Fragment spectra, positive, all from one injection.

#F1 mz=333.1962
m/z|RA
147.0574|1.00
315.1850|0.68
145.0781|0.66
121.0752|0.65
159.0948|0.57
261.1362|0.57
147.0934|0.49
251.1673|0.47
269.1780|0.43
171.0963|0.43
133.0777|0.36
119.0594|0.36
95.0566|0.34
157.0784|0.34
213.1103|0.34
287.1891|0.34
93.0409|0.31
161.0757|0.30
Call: Losses from the precursor: H2O to 315.1850, CH2O2 to 287.1891. No confident formula. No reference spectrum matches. Retention 3.4 min.

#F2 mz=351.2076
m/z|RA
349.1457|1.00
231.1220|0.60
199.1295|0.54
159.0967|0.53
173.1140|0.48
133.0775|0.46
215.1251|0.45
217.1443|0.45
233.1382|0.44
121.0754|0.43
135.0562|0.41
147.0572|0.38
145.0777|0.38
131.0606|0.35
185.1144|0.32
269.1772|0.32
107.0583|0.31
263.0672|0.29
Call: Fragments with one fitting formula: 131.0606 C8H7N2+. No confident formula. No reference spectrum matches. Retention 3.4 min.

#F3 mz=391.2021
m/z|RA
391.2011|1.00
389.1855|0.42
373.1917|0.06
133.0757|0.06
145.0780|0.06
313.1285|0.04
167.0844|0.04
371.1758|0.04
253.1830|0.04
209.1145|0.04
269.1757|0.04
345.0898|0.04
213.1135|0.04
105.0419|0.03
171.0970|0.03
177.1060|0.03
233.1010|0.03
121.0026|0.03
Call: Ion formula probably C24H27N2O3+. Retention 3.4 min.

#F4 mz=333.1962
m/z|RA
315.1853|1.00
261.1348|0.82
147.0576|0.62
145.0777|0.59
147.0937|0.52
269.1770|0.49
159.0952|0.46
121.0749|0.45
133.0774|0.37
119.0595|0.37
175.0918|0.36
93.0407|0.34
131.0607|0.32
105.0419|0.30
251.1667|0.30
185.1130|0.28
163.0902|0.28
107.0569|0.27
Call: Losses from the precursor: H2O to 315.1853. Fragments with one fitting formula: 131.0607 C8H7N2+. No confident formula. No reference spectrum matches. Retention 3.5 min.

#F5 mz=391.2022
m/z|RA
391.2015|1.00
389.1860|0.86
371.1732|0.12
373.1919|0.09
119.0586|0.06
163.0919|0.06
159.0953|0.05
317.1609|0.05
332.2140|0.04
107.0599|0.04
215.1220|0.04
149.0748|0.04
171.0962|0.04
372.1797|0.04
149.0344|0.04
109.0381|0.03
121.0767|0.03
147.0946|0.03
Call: Likely formula C24H26N2O3 ([M+H]+, ion C24H27N2O3+). Retention 3.5 min.

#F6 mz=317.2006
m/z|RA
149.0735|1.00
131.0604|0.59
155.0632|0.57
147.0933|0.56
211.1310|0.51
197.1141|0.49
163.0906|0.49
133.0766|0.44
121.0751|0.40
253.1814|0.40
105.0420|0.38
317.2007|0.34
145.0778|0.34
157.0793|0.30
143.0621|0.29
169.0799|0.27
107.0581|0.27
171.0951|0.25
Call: Fragments with one fitting formula: 131.0604 C8H7N2+. No confident formula. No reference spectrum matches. Retention 3.5 min.

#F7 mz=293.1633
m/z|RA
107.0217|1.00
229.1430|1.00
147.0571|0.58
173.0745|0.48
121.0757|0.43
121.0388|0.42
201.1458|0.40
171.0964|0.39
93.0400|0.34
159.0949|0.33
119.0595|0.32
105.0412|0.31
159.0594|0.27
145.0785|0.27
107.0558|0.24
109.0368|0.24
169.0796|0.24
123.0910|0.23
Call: Fragments with one fitting formula: 121.0757 C7H9N2+. No confident formula. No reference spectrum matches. Retention 3.5 min.

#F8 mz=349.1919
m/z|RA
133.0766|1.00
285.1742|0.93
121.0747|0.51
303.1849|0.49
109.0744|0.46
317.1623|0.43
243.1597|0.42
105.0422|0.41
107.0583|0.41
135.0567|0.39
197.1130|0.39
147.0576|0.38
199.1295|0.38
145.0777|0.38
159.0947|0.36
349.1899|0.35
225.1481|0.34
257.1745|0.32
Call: Ion formula probably C22H25N2O2+. Another ion of the same compound would help confirm this. Some main peaks are unassigned, so the spectrum may be mixed. Retention 3.5 min.

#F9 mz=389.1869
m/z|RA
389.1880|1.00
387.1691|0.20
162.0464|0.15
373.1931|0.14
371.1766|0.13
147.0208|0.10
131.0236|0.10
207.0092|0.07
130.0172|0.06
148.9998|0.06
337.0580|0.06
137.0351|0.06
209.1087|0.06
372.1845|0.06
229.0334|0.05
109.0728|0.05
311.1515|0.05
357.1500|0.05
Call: Ion formula probably C24H25N2O3+. A better scan would help confirm this. Retention 3.5 min.

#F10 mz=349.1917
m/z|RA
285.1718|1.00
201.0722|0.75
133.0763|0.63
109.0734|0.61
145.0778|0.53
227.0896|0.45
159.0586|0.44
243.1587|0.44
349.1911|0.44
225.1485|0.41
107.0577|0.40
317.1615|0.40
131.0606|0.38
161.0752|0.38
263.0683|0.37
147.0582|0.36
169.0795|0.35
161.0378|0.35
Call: Ion formula probably C22H25N2O2+. Another ion of the same compound would help confirm this. Some main peaks are unassigned, so the spectrum may be mixed. Retention 3.5 min.

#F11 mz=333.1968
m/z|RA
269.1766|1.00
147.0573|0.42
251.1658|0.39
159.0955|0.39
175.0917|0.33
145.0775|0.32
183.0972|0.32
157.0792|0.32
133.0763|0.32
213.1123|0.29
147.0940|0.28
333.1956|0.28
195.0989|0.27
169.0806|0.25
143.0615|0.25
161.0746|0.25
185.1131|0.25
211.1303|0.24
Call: Fragments with one fitting formula: 133.0763 C8H9N2+. No confident formula. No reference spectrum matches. Retention 3.6 min.

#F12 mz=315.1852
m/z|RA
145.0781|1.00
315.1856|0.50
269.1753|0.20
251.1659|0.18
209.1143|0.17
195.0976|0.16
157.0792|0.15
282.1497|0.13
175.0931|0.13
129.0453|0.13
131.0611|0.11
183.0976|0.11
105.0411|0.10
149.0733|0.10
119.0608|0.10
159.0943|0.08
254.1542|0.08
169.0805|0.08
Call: Fragments with one fitting formula: 119.0608 C7H7N2+. No confident formula. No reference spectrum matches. Retention 3.6 min.

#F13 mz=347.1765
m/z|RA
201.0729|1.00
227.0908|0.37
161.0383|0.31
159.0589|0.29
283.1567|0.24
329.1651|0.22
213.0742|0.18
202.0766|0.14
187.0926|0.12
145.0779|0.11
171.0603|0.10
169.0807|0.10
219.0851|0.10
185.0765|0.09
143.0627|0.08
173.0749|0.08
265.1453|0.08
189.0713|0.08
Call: Ion formula probably C22H23N2O2+. Another ion of the same compound would help confirm this. Some main peaks are unassigned, so the spectrum may be mixed. Retention 3.6 min.

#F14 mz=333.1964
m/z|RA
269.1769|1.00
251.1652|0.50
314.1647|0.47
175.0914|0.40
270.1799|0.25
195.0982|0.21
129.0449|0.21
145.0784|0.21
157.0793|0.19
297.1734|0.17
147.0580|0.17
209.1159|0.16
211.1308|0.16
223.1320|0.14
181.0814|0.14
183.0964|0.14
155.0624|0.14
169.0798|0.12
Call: Losses from the precursor: 2 H2O to 297.1734. Fragments with one fitting formula: 129.0449 C8H5N2+. No confident formula. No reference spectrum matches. Retention 3.6 min.

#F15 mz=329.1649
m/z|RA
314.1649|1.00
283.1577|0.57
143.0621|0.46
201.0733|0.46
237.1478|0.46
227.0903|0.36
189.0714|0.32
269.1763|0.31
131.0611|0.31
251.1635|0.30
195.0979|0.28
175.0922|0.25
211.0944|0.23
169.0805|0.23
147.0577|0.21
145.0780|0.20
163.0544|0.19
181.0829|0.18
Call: Losses from the precursor: CH2O2 to 283.1577. Fragments with one fitting formula: 163.0544 C13H7+. No confident formula. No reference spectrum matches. Retention 3.6 min.

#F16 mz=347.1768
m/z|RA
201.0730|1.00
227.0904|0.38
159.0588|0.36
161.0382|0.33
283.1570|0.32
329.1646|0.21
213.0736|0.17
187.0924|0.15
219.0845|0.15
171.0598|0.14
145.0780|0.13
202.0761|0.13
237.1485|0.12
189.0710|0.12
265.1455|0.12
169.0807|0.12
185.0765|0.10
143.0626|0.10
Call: Losses from the precursor: H2O to 329.1646. No confident formula. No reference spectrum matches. Retention 3.6 min.

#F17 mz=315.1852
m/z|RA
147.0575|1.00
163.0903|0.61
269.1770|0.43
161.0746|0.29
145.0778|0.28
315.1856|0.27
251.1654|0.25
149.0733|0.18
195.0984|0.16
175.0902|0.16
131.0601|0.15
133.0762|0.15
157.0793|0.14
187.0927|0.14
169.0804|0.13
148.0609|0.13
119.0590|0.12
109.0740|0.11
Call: Fragments with one fitting formula: 133.0762 C8H9N2+, 131.0601 C8H7N2+. No confident formula. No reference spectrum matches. Retention 3.6 min.

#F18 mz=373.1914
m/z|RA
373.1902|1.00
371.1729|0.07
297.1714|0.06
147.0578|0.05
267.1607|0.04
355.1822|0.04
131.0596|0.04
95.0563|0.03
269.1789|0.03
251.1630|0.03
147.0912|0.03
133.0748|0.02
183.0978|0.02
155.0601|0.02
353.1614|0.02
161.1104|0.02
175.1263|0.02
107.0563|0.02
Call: Ion formula probably C24H25N2O2+. Another ion of the same compound would help confirm this. Retention 3.6 min.

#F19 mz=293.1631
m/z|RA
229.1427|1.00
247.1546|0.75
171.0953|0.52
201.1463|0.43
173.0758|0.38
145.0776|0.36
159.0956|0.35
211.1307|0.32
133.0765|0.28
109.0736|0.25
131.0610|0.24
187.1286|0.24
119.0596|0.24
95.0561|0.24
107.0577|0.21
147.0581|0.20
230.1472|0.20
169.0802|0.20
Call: Fragments with one fitting formula: 133.0765 C8H9N2+. No confident formula. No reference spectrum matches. Retention 3.6 min.

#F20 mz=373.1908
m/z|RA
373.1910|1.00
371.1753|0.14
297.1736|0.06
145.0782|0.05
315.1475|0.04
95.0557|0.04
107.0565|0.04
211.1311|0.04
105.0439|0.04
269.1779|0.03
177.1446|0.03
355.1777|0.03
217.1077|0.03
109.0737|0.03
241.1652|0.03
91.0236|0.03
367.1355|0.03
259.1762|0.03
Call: No confident formula. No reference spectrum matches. Retention 3.6 min.

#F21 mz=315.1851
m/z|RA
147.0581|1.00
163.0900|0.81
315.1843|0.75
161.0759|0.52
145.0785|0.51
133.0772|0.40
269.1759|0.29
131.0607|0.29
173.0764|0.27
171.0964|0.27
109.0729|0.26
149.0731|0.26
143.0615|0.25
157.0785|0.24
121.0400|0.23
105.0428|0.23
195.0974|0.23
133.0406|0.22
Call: Fragments with one fitting formula: 131.0607 C8H7N2+. No confident formula. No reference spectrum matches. Retention 3.6 min.

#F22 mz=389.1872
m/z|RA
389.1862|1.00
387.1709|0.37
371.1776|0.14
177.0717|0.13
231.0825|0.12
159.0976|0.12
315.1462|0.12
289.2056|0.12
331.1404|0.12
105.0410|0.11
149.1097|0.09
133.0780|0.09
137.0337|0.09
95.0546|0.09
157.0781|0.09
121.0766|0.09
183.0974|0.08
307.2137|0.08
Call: Ion formula probably C24H25N2O3+. A better scan would help confirm this. Retention 3.7 min.

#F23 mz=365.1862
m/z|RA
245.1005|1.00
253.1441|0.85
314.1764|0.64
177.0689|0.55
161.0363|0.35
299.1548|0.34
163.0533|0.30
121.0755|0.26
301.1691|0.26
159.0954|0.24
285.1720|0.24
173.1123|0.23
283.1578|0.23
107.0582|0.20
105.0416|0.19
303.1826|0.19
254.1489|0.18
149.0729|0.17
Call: Losses from the precursor: CH2O2 + H2O to 301.1691. Fragments with one fitting formula: 121.0755 C7H9N2+. No confident formula. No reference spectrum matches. Retention 3.7 min.

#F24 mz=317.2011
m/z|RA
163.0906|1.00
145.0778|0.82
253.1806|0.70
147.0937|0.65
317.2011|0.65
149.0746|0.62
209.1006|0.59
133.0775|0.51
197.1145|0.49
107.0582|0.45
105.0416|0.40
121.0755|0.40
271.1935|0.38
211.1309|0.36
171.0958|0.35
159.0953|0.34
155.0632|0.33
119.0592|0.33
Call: No confident formula. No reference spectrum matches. Retention 3.7 min.

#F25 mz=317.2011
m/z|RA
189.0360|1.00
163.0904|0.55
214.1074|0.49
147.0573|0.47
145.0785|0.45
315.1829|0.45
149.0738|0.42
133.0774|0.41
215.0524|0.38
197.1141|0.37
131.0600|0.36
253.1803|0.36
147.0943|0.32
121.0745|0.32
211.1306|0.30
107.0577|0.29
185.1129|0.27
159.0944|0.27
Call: Fragments with one fitting formula: 131.0600 C8H7N2+. No confident formula. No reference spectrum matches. Retention 3.8 min.

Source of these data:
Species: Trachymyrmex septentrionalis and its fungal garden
MS platform: impact HD
Sample metadata: extract: dichloromethane:methanol 2:1; latitude and longitude as deposited: 34.59 N, 78.45 W; material: fungus garden
Study: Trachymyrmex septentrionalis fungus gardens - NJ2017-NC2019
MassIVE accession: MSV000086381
